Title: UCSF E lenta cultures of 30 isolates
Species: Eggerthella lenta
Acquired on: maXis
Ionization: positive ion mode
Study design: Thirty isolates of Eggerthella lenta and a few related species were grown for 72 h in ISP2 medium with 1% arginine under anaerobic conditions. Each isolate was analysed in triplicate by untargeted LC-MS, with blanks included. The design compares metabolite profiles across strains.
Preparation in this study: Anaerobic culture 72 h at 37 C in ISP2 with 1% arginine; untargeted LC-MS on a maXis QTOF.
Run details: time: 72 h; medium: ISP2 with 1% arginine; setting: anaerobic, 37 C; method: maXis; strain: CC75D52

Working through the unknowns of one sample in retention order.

{"title": 1, "retention_time_s": 229, "precursor_mz": 209.0610, "peak_list": [[86.099, 32], [95.086, 84], [96.938, 32], [151.048, 34], [152.063, 526, "C12H8+•"], [153.070, 192, "C12H9+ loss of C2O2"], [169.073, 44], [191.999, 55], [192.996, 36], [209.061, 999, "C14H9O2+ (precursor)"]]}
Interpretation: Best ion formula, uncertain: C14H9O2+.
Ranked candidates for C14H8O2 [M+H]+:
  Phenanthrenequinone, O=C1C(=O)c2ccccc2-c2ccccc21 33%
  not listed 67%

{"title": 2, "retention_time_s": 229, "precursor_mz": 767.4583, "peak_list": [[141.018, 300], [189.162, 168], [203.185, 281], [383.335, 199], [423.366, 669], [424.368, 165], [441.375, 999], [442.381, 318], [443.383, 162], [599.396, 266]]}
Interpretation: The ion is C41H67O13+.

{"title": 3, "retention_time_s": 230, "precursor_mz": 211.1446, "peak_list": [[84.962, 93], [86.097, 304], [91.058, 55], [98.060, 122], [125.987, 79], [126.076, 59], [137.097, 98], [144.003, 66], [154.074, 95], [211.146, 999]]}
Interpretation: Low-mass fragments fit 137.097 C9H13O+, 86.097 C5H12N+. Tentative formulas, best first: C11H19N2O2+ (37% of fragment height). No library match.
